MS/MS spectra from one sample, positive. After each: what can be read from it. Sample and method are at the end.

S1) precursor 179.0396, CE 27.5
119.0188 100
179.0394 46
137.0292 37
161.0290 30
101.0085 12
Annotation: Neutral losses: H2O to 161.0290, C2H2O to 137.0292, C2H4O2 to 119.0188. Formula: undetermined. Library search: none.

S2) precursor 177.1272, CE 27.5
177.1272 100 precursor
145.0283 57
159.1167 47 C12H15+ loss of H2O
93.0703 32 C7H9+ loss of C5H8O
133.1012 28 C10H13+ loss of C2H4O
117.0337 25
81.0706 23 C6H9+ loss of C6H8O
131.0856 19 C10H11+ loss of C2H6O
149.0596 18
91.0547 18 C7H7+ loss of C5H10O
117.0701 16 C9H9+ loss of C3H8O
79.0549 16 C6H7+ loss of C6H10O
149.1325 15 C11H17+ loss of CO
105.0703 13 C8H9+ loss of C4H8O
Annotation: Ion formula C12H17O+; adduct and structure open. (p = 1.00).

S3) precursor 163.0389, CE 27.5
163.0388 100 precursor
131.0492 41
103.0546 17
107.0495 10 C7H7O+ loss of C2O2
119.0493 8 C8H7O+ loss of CO2
135.0442 5 C8H7O2+ loss of CO
91.0548 5 C7H7+ loss of C2O3
107.0860 3
133.0286 3 C8H5O2+ loss of CH2O
85.0289 2
95.0493 2
79.0547 2 C6H7+ loss of C3O3
Annotation: Likely formula C9H6O3 ([M+H]+, ion C9H7O3+). (p = 0.82).

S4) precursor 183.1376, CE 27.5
105.0337 100
137.1323 29 C10H17+ loss of CH2O2
95.0859 27 C7H11+ loss of C4H8O2
183.1378 22 precursor
81.0703 18 C6H9+
95.0494 15 C6H7O+ loss of C5H12O
165.1270 15 C11H17O+ loss of H2O
123.0804 12 C8H11O+ loss of C3H8O
109.1013 12 C8H13+ loss of C3H6O2
123.0440 11
98.9844 10
57.0707 9 C4H9+
118.9673 9
69.0706 8 C5H9+
Annotation: Likely formula C11H18O2 ([M+H]+, ion C11H19O2+). (p = 0.78).

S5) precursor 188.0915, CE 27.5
79.0218 100
146.0809 73 C6H12NO3+ loss of C2H2O
142.0861 53 C7H12NO2+ loss of CH2O2
134.9746 52
125.9695 52
188.0916 44 precursor
128.0705 38 C6H10NO2+ loss of C2H4O2
100.0760 33 C5H10NO+ loss of C3H4O3
128.0342 28 C5H6NO3+ loss of C3H8O
101.0600 24 C5H9O2+ loss of C3H5NO2
142.0499 23 C6H8NO3+ loss of C2H6O
60.0452 19 C2H6NO+
170.0808 17 C8H12NO3+ loss of H2O
98.9757 16
Annotation: Likely formula C8H13NO4 ([M+H]+, ion C8H14NO4+). (p = 0.82).

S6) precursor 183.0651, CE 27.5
165.0544 100 C9H9O3+ loss of H2O
98.9845 85
183.0649 85 precursor
137.0596 50 C8H9O2+ loss of CH2O2
127.0154 24
118.9674 14
95.0495 12 C6H7O+ loss of C3H4O3
123.0440 9 C7H7O2+ loss of C2H4O2
141.0544 8 C7H9O3+ loss of C2H2O
109.0650 7 C7H9O+ loss of C2H2O3
155.0467 7
119.0491 5 C8H7O+ loss of CH2O2 + H2O
81.0705 5 C6H9+
Annotation: Likely formula C9H10O4 ([M+H]+, ion C9H11O4+). (p = 0.88).

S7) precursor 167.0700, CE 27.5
167.0700 100 precursor
107.0858 28
125.0596 23 C7H9O2+ loss of C2H2O
149.0960 20
121.1013 13
93.0703 11 C7H9+ loss of C2H2O3
79.0548 10 C6H7+ loss of C3H4O3
109.0649 10 C7H9O+ loss of C2H2O2
81.0704 7 C6H9+ loss of C3H2O3
111.0441 5 C6H7O2+ loss of C3H4O
121.0649 5 C8H9O+ loss of CH2O2
131.0856 5
139.0750 5 C8H11O2+ loss of CO
149.0597 5 C9H9O2+ loss of H2O
Annotation: Likely formula C9H10O3 ([M+H]+, ion C9H11O3+). (p = 0.72).

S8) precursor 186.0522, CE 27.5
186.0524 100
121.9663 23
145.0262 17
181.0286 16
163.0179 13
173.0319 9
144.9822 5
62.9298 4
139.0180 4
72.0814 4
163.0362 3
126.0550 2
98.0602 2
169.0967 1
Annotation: Fragments with one fitting formula: 98.0602 C5H8NO+, 72.0814 C4H10N+. Formula: undetermined. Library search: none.

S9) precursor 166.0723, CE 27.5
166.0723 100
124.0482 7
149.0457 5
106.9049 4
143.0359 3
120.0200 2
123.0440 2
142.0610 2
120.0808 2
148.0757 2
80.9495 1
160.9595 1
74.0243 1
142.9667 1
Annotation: Likely formula C6H7N5O ([M+H]+, ion C6H8N5O+).

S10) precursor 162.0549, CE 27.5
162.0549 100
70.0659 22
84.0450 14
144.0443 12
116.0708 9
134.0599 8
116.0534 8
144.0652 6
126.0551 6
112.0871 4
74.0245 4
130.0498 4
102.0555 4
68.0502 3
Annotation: Likely formula C9H7NO2 ([M+H]+, ion C9H8NO2+).

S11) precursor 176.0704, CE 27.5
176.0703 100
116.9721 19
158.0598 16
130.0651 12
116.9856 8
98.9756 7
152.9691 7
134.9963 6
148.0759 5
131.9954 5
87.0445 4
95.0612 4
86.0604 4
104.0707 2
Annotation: Likely formula C10H9NO2 ([M+H]+, ion C10H10NO2+).

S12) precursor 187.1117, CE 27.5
187.1117 100 precursor
113.0001 26
145.1012 22 C11H13+ loss of C2H2O
159.1167 18 C12H15+ loss of CO
172.0882 15 C12H12O+•
131.0857 14 C10H11+ loss of C3H4O
159.0803 10 C11H11O+ loss of C2H4
164.0296 8
158.0726 8 C11H10O+•
105.0702 4 C8H9+ loss of C5H6O
145.0647 3 C10H9O+ loss of C3H6
81.0705 2 C6H9+
169.1009 2 C13H13+ loss of H2O
123.0804 2 C8H11O+ loss of C5H4
Annotation: Ion formula C13H15O+; adduct and structure open. (p = 0.98).

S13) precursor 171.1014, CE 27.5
55.0551 100 C4H7+
97.1016 76 C7H13+ loss of C2H2O3
83.0861 63 C6H11+ loss of C3H4O3
89.0714 58
72.0451 38
111.0919 37
125.0963 23 C8H13O+ loss of CH2O2
107.0859 21 C8H11+ loss of CH2O2 + H2O
72.0815 19
79.0549 19 C6H7+ loss of C3H8O3
81.0705 17 C6H9+ loss of C3H6O3
69.0706 17 C5H9+
112.0508 16
154.0971 14
Annotation: Best ion formula, uncertain: C9H15O3+. The call may need more than this one scan. (p = 0.72).
Candidates, with the chance of each: 13% Azelaic acid, O=C(O)CCCCCCCC(=O)O as [M+H-H2O]+; 5% 4-hydroxybut-2-enyl 3-methylbut-2-enoate, CC(C)=CC(=O)OCC=CCO as [M+H]+; 82% something else

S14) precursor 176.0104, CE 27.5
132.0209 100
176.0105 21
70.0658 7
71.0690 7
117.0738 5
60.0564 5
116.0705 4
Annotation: Neutral losses: CO2 to 132.0209. Tentative formulas, best first: C5H7NO4P+, score 0.20. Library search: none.

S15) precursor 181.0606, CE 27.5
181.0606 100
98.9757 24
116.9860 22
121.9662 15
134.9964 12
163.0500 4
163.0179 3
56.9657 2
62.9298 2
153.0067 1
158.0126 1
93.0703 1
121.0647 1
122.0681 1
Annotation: Probably not a sample metabolite as such: calcium adduct ion, CaC2H13N4O3+. (p = 0.56).

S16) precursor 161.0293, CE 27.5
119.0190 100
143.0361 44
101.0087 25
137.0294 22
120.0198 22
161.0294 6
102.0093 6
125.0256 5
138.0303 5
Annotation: Probably not a sample metabolite as such: magnesium adduct ion, MgC4H9O5+. (p = 0.83).

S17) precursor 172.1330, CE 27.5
154.1224 100 C9H16NO+ loss of H2O
56.0503 44 C3H6N+
109.1014 39 C8H13+ loss of CH5NO2
172.1328 33 precursor
69.0705 17 C5H9+
67.0550 17 C5H7+
95.0859 15 C7H11+ loss of C2H7NO2
137.0960 12 C9H13O+ loss of H2O + NH3
119.0856 10 C9H11+ loss of 2 H2O + NH3
93.0704 8 C7H9+ loss of C2H9NO2
136.1117 8 C9H14N+ loss of 2 H2O
91.0547 7 C7H7+ loss of C2H11NO2
101.0713 6
111.1172 5 C8H15+ loss of CH3NO2
Annotation: Likely formula C9H17NO2 ([M+H]+, ion C9H18NO2+). (p = 0.76).

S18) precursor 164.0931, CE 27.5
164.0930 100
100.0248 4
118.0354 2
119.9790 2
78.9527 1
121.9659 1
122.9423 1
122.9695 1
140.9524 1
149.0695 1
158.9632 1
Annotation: Best ion formula, uncertain: C7H10N5+. The call may need more than this one scan.

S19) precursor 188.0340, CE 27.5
188.0346 100 precursor
132.0444 75 C8H6NO+ loss of C2O2
142.1227 24
146.0812 16
142.0863 14
170.0810 13
160.0392 9 C9H6NO2+ loss of CO
128.0708 9
84.0451 7
124.0759 7
100.0762 6
142.0496 6
101.0603 5
153.0545 5
Annotation: Likely formula C10H5NO3 ([M+H]+, ion C10H6NO3+). (p = 0.76).

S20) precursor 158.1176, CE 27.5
158.1173 100 precursor
98.0969 79 C6H12N+ loss of C2H4O2
130.0652 59
86.0606 46 C4H8NO+ loss of C4H8O
98.9758 46
87.0684 43
102.0918 42 C5H12NO+ loss of C3H4O
116.9861 37
140.1069 35 C8H14NO+ loss of H2O
70.0659 30 C4H8N+ loss of C4H8O2
71.0499 22 C4H7O+ loss of C4H9NO
134.9966 21
98.0605 17 C5H8NO+ loss of C3H8O
88.0761 14 C4H10NO+ loss of C4H6O
Annotation: Likely formula C8H15NO2 ([M+H]+, ion C8H16NO2+). (p = 0.82).

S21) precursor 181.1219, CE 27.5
181.1219 100 precursor
135.1167 25 C10H15+ loss of CH2O2
163.1114 21 C11H15O+ loss of H2O
107.0857 12 C8H11+ loss of C3H6O2
121.1012 9 C9H13+ loss of C2H4O2
95.0859 8 C7H11+ loss of C4H6O2
98.9756 7
145.1008 6 C11H13+ loss of 2 H2O
139.0751 5 C8H11O2+ loss of C3H6
116.9857 3
93.0702 3 C7H9+ loss of C4H8O2
81.0707 3 C6H9+
116.9722 3
123.0802 2 C8H11O+ loss of C3H6O
Annotation: [M+H]+ of C11H16O2, probably Dihydroactinidiolide, CC1(C)CCCC2(C)OC(=O)C=C12. (p = 0.83).
Candidates for C11H16O2 [M+H]+, with the chance of each: 83% Dihydroactinidiolide, CC1(C)CCCC2(C)OC(=O)C=C12; 17% something else

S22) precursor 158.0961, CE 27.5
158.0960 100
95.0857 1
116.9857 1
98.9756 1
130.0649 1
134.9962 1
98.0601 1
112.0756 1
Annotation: Likely formula C11H11N ([M+H]+, ion C11H12N+).

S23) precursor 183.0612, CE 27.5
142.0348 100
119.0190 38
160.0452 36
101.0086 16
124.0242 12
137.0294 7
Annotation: Probably not a sample metabolite as such: magnesium adduct ion, MgC6H11N2O3+. (p = 0.91).

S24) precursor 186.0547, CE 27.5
145.0282 100 C9H5O2+ loss of C2H3N
163.0179 59
181.0284 56
117.0336 39 C8H5O+ loss of C3H3NO
186.0547 27 precursor
158.0597 20 C10H8NO+ loss of CO
139.0181 11
130.1590 9
89.0391 8 C7H5+ loss of C4H3NO2
121.0077 7
Annotation: Best ion formula, uncertain: C11H8NO2+. The call may need more than this one scan. (p = 0.84).

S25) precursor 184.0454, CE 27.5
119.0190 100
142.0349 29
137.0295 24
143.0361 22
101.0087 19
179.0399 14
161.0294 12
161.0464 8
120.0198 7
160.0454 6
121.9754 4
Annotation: Probably not a sample metabolite as such: magnesium adduct ion, MgC6H10NO4+. (p = 0.63).

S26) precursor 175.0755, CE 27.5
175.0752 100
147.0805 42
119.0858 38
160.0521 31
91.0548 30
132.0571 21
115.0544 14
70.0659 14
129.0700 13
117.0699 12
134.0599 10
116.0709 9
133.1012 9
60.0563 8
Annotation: Neutral losses: CO to 147.0805, CH2O2 to 129.0700, C2H4O2 to 115.0544. Fragments with one fitting formula: 129.0700 C10H9+, 119.0858 C9H11+, 117.0699 C9H9+, 115.0544 C9H7+, 91.0548 C7H7+. Possible markers: 91.0548 (benzyl or tropylium). Formula: undetermined. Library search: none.

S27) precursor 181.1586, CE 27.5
116.9721 100
81.0705 56 C6H9+
181.1584 43 precursor
163.1479 32 C12H19+ loss of H2O
139.9878 27
95.0859 24 C7H11+ loss of C5H10O
83.0861 22 C6H11+ loss of C6H10O
121.1013 21 C9H13+ loss of C3H8O
98.9757 19
116.9850 19
107.0858 18 C8H11+ loss of C4H10O
67.0550 15 C5H7+
69.0706 14 C5H9+
93.0703 12 C7H9+ loss of C5H12O
Annotation: Ion formula C12H21O+; adduct and structure open. (p = 1.00).

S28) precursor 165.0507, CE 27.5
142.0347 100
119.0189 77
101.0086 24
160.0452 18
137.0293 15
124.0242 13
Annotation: Probably not a sample metabolite as such: magnesium adduct ion, MgC6H9N2O2+. (p = 0.94).

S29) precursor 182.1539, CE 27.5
182.1539 100 precursor
69.0706 42 C5H9+
109.1015 34 C8H13+ loss of C3H7NO
133.1012 32 C10H13+ loss of CH7NO
126.0914 17 C7H12NO+ loss of C4H8
114.0915 16 C6H12NO+ loss of C5H8
153.1270 16 C10H17O+ loss of CH3N
58.0296 15 C2H4NO+
135.1169 14 C10H15+ loss of CH5NO
151.1115 13 C10H15O+ loss of CH5N
81.0706 12 C6H9+
67.0548 11 C5H7+
107.0858 9 C8H11+ loss of C3H9NO
105.0702 6 C8H9+ loss of C3H11NO
Annotation: Likely formula C11H19NO ([M+H]+, ion C11H20NO+). (p = 0.84).

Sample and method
Organism listed for the study: Oryza sativa
MS platform: Q Exactive
Study: Reference metabolome of Oryza sativa, several tissues, redundant spectra removed
